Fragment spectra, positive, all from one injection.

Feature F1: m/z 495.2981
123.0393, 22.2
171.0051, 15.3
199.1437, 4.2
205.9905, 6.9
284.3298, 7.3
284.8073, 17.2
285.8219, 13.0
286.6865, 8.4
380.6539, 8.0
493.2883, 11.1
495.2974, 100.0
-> Ion formula C29H45NaO3P+; adduct and structure open. This ion alone may not settle the call. Eluted at 508 s.

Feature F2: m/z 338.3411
95.0783, 1.0
97.1019, 2.4 C7H13+
100.0775, 1.6 C5H10NO+
109.1031, 1.9
111.1169, 2.7 C8H15+
121.0972, 1.3
128.1060, 1.2 C7H14NO+
135.1140, 1.2
139.1514, 1.6
181.1566, 1.1 C12H21O+
205.1933, 1.4
226.2214, 1.9
254.2377, 1.9
268.2648, 1.5 C17H34NO+ (C5H10 lost)
303.3044, 3.4 C22H39+ (H2O + NH3 lost)
321.3127, 13.3 C22H41O+ (NH3 lost)
322.3133, 1.7
338.3400, 100.0 C22H44NO+ (precursor)
-> Likely the lipid FA 22:1 amide (C22H43NO, [M+H]+). Estimated probability 0.75. Eluted at 510 s.

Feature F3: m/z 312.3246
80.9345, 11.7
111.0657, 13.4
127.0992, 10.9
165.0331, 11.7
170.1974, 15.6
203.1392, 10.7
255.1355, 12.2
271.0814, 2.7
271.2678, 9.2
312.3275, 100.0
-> Best ion formula, uncertain: C20H42NO+. This scan alone may not settle the call. Eluted at 512 s.

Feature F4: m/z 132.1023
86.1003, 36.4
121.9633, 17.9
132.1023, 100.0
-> Ion formula C6H14NO2+; adduct and structure open. This scan alone may not settle the call. Eluted at 518 s.

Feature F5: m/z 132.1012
86.0971, 23.0 C5H12N+ (CH2O2 lost)
86.7007, 3.7
121.9682, 12.5
132.1022, 100.0 C6H14NO2+ (precursor)
-> Likely formula C6H13NO2 ([M+H]+, ion C6H14NO2+). Class: Carboxylic acids and derivatives. This scan alone may not settle the call. Estimated probability 0.88. Eluted at 519 s.
Structure candidates for C6H13NO2 [M+H]+, most likely first: Isoleucine, CCC(C)C(N)C(=O)O, p=27%; Leucine, CC(C)CC(N)C(=O)O, p=5%; not listed, p=68%

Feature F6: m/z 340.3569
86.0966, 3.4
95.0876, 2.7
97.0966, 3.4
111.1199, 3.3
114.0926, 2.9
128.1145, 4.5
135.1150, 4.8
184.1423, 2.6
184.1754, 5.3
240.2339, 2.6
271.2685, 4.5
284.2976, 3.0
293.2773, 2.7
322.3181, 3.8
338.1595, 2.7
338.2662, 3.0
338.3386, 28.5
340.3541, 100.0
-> Ion formula C22H46NO+; adduct and structure open. This scan alone may not settle the call. Eluted at 520 s.

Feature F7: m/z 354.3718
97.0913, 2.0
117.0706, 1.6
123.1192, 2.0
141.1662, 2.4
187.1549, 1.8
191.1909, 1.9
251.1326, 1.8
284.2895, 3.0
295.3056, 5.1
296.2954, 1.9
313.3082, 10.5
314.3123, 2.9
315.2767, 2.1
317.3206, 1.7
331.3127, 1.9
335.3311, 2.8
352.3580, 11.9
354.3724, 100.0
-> Ion formula C23H48NO+; adduct and structure open. This scan alone may not settle the call. Eluted at 523 s.

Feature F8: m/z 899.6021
99.0844, 4.4
187.1017, 4.5
203.1444, 8.8 C14H19O+
219.1729, 93.3 C15H23O+
220.1575, 5.1
220.1824, 11.1
259.1378, 4.3
259.1678, 3.4
260.1738, 3.0
261.1812, 6.6
277.1718, 4.2
379.4136, 5.2
505.4194, 2.9
591.4575, 3.9
795.5520, 3.3
897.5178, 2.9
897.5961, 8.1
899.6048, 100.0 C56H83O9+ (precursor)
-> Best ion formula, uncertain: C56H83O9+. Estimated probability 0.67. Eluted at 527 s.
Structure candidates for C56H84O10 [M+H-H2O]+, most likely first: CC(C)(C)c1cc(CCC(=O)OCC(CO)(COC(=O)CCc2cc(C(C)(C)C)c(O)c(C(C)(C)C)c2)COC(=O)CCc2cc(C(C)(C)C)c(O)c(C(C)(C)C)c2)cc(C(C)(C)C)c1O, p=32%; not listed, p=68%

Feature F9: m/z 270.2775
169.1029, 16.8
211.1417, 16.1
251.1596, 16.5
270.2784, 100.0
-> Best ion formula, uncertain: C17H36NO+. This scan alone may not settle the call. Eluted at 530 s.

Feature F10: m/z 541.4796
109.0814, 5.7
178.1008, 5.1
225.0657, 6.0
244.2300, 5.7
271.2358, 9.0
282.2719, 9.5
285.2394, 8.5 C17H33O3+
299.2560, 100.0 C18H35O3+
300.1861, 4.9
300.2610, 33.7
327.2846, 7.9
372.1003, 5.3
388.3664, 5.0
523.3644, 6.3
523.4775, 43.3 C33H63O4+ (H2O lost)
524.4673, 21.9
538.4944, 10.1
538.5240, 6.5
-> Best ion formula, uncertain: C33H65O5+. Eluted at 531 s.

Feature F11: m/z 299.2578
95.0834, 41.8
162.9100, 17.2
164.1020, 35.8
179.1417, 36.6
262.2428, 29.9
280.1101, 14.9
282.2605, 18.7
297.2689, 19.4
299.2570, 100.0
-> Best ion formula, uncertain: C18H35O3+. This scan alone may not settle the call. Eluted at 531 s.

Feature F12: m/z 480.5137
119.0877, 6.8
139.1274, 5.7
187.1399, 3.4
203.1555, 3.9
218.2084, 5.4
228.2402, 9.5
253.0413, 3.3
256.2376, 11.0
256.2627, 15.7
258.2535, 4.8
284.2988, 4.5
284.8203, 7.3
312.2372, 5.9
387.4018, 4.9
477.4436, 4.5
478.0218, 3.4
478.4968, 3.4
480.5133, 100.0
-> Best ion formula, uncertain: C32H66NO+. This scan alone may not settle the call. Eluted at 532 s.

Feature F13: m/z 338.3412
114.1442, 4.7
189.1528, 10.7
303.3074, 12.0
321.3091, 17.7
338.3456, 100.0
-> Best ion formula, uncertain: C22H44NO+. Eluted at 539 s.

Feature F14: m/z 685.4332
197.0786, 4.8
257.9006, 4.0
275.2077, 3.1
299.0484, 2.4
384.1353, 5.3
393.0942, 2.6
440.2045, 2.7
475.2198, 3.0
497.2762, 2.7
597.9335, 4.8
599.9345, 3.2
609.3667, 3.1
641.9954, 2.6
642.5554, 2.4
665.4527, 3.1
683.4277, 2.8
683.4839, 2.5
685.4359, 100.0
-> Best ion formula, uncertain: C42H63NaO4P+. This ion alone may not settle the call. Eluted at 539 s.

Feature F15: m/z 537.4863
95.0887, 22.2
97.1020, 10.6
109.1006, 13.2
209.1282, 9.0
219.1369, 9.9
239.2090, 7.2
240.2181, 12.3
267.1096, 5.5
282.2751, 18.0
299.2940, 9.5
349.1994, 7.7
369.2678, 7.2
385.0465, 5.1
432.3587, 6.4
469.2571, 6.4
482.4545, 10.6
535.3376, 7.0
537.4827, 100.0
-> Best ion formula, uncertain: C34H65O4+. This ion alone may not settle the call. Eluted at 547 s.

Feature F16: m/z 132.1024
86.0973, 75.7 C5H12N+ (CH2O2 lost)
108.5080, 14.6
109.5024, 11.9
132.1030, 100.0 C6H14NO2+ (precursor)
-> Tentatively Leucine, CC(C)CC(N)C(=O)O or a related isomer (C6H13NO2, [M+H]+). This scan alone may not settle the call. Estimated probability 0.54. Eluted at 551 s.
Structure candidates for C6H13NO2 [M+H]+, most likely first: Leucine, CC(C)CC(N)C(=O)O, p=54%; Isoleucine, CCC(C)C(N)C(=O)O, p=6%; not listed, p=40%

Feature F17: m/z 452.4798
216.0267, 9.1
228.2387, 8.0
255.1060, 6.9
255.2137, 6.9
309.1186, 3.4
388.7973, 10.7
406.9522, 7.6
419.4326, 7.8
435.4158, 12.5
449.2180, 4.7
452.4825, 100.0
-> Best ion formula, uncertain: C30H62NO+. This scan alone may not settle the call. Eluted at 551 s.

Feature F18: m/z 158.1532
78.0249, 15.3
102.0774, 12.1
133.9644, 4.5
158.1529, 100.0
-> Best ion formula, uncertain: C9H20NO+. This scan alone may not settle the call. Eluted at 555 s.

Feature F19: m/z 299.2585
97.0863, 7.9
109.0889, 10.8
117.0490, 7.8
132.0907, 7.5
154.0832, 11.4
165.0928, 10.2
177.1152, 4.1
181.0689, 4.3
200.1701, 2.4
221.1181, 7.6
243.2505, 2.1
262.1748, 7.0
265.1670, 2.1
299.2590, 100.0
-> Best ion formula, uncertain: C18H35O3+. This scan alone may not settle the call. Eluted at 557 s.

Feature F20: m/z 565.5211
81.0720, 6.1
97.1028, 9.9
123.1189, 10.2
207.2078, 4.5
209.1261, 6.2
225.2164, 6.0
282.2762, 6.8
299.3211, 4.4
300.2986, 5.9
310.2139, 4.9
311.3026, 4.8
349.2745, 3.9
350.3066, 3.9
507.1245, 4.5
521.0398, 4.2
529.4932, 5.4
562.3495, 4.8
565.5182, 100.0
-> Best ion formula, uncertain: C36H69O4+. This ion alone may not settle the call. Eluted at 576 s.

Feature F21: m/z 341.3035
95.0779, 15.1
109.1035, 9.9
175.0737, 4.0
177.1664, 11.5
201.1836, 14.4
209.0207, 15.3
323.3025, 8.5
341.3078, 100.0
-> Best ion formula, uncertain: C21H41O3+. May be an in-source fragment. Eluted at 577 s.

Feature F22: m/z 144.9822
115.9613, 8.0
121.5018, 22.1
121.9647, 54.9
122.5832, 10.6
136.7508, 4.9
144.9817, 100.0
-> Ion formula C5H2N2NaS+; adduct and structure open. This scan alone may not settle the call. Eluted at 581 s.

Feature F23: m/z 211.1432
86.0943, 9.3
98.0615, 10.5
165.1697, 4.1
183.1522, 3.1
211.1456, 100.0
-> Likely formula C11H18N2O2 ([M+H]+, ion C11H19N2O2+). Eluted at 583 s.

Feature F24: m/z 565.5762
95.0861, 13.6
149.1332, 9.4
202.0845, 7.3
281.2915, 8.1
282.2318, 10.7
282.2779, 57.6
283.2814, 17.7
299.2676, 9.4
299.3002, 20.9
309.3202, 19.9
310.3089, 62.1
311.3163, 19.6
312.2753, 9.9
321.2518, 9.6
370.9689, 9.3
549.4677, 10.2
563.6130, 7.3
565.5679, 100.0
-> Fragments with one fitting formula: 149.1332 C11H17+, 95.0861 C7H11+. Formula: undetermined. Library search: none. Eluted at 584 s.

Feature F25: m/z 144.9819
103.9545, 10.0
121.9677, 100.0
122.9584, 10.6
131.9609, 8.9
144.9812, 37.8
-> Likely inorganic or metal-containing ion. Estimated probability 0.80. Eluted at 592 s.

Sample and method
Species: Staphylococcus haemolyticus
MS platform: maXis
Run details: medium: Tryptic Soy Broth; material: bacterial culture supernatant extract; setting: healthy human skin isolate; extract: methanol
Data set: Staphylococcus healthy skin isolates
Repository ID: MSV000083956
